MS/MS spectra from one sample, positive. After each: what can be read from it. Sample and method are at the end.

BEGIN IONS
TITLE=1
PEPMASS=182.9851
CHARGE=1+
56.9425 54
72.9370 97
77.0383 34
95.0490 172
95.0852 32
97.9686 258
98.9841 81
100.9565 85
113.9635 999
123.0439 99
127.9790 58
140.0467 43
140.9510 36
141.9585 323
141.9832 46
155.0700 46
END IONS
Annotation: Reads as inorganic or metal-containing ion. Confidence 0.65. Retention 10.5 min.

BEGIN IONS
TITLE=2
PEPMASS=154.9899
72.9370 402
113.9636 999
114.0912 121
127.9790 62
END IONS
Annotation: Reads as inorganic or metal-containing ion. Confidence 0.80. Retention 10.5 min.

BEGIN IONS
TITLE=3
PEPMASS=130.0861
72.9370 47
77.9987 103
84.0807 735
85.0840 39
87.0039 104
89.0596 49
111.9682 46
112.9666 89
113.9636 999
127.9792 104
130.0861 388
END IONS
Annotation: Likely formula C6H11NO2 ([M+H]+, ion C6H12NO2+). Some main peaks are unassigned, so the spectrum may be mixed. Retention 10.5 min.

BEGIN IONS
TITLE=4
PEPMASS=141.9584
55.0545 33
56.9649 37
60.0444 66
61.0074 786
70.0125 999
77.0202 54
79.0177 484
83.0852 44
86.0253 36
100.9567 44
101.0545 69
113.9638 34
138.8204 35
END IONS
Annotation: Formula: undetermined. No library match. Retention 10.5 min.

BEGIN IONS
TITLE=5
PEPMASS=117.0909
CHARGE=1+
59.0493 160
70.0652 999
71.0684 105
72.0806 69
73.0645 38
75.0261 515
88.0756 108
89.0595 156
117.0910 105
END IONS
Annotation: Losses from the precursor: C2H4 to 89.0595. Fragments with one fitting formula: 89.0595 C4H9O2+, 88.0756 C4H10NO+, 72.0806 C4H10N+, 70.0652 C4H8N+, 59.0493 C3H7O+. Possible markers: 89.0595 (polyethylene glycol unit), 70.0652 (proline immonium). Formula: undetermined. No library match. Retention 10.5 min.

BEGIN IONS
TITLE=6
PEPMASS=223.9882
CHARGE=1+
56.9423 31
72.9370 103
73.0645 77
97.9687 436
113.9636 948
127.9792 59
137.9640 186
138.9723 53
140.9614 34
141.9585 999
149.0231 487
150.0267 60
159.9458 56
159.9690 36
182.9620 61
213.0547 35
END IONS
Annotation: Reads as inorganic or metal-containing ion. Confidence 0.80. Retention 10.6 min.

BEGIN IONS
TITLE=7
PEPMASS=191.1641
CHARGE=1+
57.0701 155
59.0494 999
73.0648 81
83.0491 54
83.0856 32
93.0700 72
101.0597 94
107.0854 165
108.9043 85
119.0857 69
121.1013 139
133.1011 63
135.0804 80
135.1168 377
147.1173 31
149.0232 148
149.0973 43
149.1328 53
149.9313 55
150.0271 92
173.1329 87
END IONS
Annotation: Likely formula C10H22O3 ([M+H]+, ion C10H23O3+). Confidence 0.83. Retention 10.6 min.
Possible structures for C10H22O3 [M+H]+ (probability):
- 3-(3-butoxypropoxy)propan-1-ol, CCCCOCCCOCCCO (in silico), p=0.10
- 1-(1-butoxypropan-2-yloxy)propan-2-ol, CCCCOCC(C)OCC(C)O, p=0.03
- something else, p=0.87
Annotated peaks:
- 121.1013 C9H13+ (loss of CH10O3)
- 107.0854 C8H11+ (loss of C2H12O3)
- 101.0597 C5H9O2+ (loss of C5H14O)
- 93.0700 C7H9+ (loss of C3H14O3)
- 83.0491 C5H7O+
- 73.0648 C4H9O+
- 59.0494 C3H7O+
- 57.0701 C4H9+

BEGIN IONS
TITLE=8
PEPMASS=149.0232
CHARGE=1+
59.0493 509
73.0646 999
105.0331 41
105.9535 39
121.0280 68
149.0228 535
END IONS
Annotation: Composition C8H5O3+; not identified further. Possibly formed in the source. Some main peaks are unassigned, so the spectrum may be mixed. Retention 10.6 min.

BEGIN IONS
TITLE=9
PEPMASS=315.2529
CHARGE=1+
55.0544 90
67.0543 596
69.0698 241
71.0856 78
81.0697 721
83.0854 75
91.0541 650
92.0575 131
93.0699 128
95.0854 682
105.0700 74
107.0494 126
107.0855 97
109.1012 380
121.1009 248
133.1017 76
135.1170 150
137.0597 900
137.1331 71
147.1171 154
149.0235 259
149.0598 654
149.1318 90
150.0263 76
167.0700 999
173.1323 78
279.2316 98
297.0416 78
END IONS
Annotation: Likely formula C18H34O4 ([M+H]+, ion C18H35O4+). Confidence 0.98. Retention 10.6 min.
Annotated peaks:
- 279.2316 C18H31O2+ (loss of 2 H2O)
- 173.1323 C13H17+
- 149.1318 C11H17+
- 147.1171 C11H15+
- 137.1331 C10H17+
- 137.0597 C8H9O2+
- 135.1170 C10H15+
- 133.1017 C10H13+
- 121.1009 C9H13+
- 109.1012 C8H13+
- 107.0855 C8H11+
- 107.0494 C7H7O+
- 105.0700 C8H9+
- 95.0854 C7H11+
- 93.0699 C7H9+
- 91.0541 C7H7+
- 83.0854 C6H11+
- 81.0697 C6H9+
- 71.0856 C5H11+
- 69.0698 C5H9+
- 67.0543 C5H7+
- 55.0544 C4H7+

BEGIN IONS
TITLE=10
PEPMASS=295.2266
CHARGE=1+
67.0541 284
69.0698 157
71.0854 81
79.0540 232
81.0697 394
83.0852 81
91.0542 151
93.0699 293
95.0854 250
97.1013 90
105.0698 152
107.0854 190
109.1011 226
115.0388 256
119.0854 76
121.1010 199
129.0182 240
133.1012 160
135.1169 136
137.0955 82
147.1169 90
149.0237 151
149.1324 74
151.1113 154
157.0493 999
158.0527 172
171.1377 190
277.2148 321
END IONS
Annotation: Likely formula C18H30O3 ([M+H]+, ion C18H31O3+). Confidence 0.83. Retention 10.6 min.
Annotated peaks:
- 277.2148 C18H29O2+ (loss of H2O)
- 171.1377 C10H19O2+
- 151.1113 C10H15O+
- 149.1324 C11H17+
- 147.1169 C11H15+
- 137.0955 C9H13O+
- 135.1169 C10H15+
- 133.1012 C10H13+
- 121.1010 C9H13+
- 119.0854 C9H11+
- 115.0388 C5H7O3+
- 109.1011 C8H13+
- 107.0854 C8H11+
- 105.0698 C8H9+
- 97.1013 C7H13+
- 95.0854 C7H11+
- 93.0699 C7H9+
- 91.0542 C7H7+
- 83.0852 C6H11+
- 81.0697 C6H9+
- 79.0540 C6H7+
- 71.0854 C5H11+
- 69.0698 C5H9+
- 67.0541 C5H7+

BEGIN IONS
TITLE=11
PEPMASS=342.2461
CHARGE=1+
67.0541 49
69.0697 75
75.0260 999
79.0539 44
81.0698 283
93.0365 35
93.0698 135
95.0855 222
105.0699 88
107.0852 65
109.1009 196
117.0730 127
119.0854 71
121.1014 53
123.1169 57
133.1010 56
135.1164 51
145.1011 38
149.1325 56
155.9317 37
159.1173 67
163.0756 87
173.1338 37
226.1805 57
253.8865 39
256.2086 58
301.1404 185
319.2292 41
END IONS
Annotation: Tentative composition C19H36NO2S+. This scan alone may not settle the call. Confidence 0.76. Retention 10.6 min.
Annotated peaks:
- 256.2086 C15H30NS+ (loss of C4H6O2)
- 226.1805 C13H24NO2+
- 163.0756 C10H11O2+
- 159.1173 C12H15+
- 149.1325 C11H17+
- 135.1164 C10H15+
- 133.1010 C10H13+
- 123.1169 C9H15+
- 121.1014 C9H13+
- 119.0854 C9H11+
- 117.0730 C6H13S+
- 109.1009 C8H13+
- 107.0852 C8H11+
- 105.0699 C8H9+
- 95.0855 C7H11+
- 93.0698 C7H9+
- 81.0698 C6H9+
- 79.0539 C6H7+
- 75.0260 C3H7S+
- 69.0697 C5H9+
- 67.0541 C5H7+

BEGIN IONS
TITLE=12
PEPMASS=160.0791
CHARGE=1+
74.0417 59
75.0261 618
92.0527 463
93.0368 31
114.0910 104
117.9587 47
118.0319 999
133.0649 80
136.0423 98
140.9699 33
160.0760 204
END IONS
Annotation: Tentative composition C7H14NOS+. Confidence 0.57. Retention 10.6 min.
Annotated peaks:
- 118.0319 C4H8NOS+ (loss of C3H6)
- 114.0910 C6H12NO+ (loss of CH2S)
- 92.0527 C3H10NS+ (loss of C4H4O)
- 75.0261 C3H7S+ (loss of C4H7NO)

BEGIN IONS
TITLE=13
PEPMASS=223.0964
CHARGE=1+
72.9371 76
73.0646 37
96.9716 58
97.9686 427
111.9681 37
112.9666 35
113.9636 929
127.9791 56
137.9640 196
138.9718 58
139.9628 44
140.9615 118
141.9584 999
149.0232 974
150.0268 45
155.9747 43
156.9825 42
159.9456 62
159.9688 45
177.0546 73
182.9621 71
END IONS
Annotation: Tentatively Diethyl phthalate, CCOC(=O)c1ccccc1C(=O)OCC (C12H14O4, [M+H]+). Some main peaks are unassigned, so the spectrum may be mixed. Retention 10.6 min.

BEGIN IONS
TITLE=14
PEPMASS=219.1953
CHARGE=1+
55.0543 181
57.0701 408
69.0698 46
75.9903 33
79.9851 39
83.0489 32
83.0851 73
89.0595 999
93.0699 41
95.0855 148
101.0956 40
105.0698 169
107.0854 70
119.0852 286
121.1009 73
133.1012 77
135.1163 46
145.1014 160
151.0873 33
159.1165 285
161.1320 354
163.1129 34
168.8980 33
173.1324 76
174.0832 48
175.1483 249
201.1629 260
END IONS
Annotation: Likely formula C12H26O3 ([M+H]+, ion C12H27O3+). Retention 10.6 min.

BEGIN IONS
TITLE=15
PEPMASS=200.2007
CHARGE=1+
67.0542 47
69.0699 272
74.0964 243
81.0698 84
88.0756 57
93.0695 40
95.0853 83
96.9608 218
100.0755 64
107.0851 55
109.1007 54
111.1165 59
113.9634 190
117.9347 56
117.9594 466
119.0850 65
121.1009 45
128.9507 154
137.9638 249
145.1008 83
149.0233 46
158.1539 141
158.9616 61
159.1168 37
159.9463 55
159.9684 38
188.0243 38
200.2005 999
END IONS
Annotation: Likely formula C12H25NO ([M+H]+, ion C12H26NO+). Retention 10.6 min.

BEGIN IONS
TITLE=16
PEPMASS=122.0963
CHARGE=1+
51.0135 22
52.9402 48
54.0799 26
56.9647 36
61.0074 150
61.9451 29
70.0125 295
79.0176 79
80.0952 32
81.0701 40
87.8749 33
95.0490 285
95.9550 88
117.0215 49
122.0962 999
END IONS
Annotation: Tentative composition C8H12N+. This ion alone may not settle the call. Retention 10.7 min.

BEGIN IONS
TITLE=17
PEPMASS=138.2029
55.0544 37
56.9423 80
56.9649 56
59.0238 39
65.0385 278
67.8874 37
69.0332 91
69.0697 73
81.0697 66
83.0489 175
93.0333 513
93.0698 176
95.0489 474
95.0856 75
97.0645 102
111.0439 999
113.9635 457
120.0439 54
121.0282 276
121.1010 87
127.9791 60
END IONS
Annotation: Formula: undetermined. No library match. Retention 10.7 min.

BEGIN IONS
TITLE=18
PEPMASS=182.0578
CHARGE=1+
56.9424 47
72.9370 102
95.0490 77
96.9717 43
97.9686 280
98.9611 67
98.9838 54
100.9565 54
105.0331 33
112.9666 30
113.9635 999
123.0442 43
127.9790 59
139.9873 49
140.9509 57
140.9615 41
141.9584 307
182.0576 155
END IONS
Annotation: Tentative composition C7H13KNO2+. This ion alone may not settle the call. Some main peaks are unassigned, so the spectrum may be mixed. Retention 10.7 min.

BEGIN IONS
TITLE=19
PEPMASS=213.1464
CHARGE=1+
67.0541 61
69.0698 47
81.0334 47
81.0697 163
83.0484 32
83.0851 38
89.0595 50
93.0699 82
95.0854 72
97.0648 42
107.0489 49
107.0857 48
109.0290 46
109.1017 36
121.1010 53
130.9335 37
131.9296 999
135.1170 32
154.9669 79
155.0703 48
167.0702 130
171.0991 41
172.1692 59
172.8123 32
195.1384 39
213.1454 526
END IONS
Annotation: Tentative composition C10H22NaO3+. This ion alone may not settle the call. Some main peaks are unassigned, so the spectrum may be mixed. Retention 10.7 min.

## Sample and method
Listed for the study as a whole: Aspergillaceae sp., Meruliaceae sp.
Mass spectrometer: Q Exactive Plus
Study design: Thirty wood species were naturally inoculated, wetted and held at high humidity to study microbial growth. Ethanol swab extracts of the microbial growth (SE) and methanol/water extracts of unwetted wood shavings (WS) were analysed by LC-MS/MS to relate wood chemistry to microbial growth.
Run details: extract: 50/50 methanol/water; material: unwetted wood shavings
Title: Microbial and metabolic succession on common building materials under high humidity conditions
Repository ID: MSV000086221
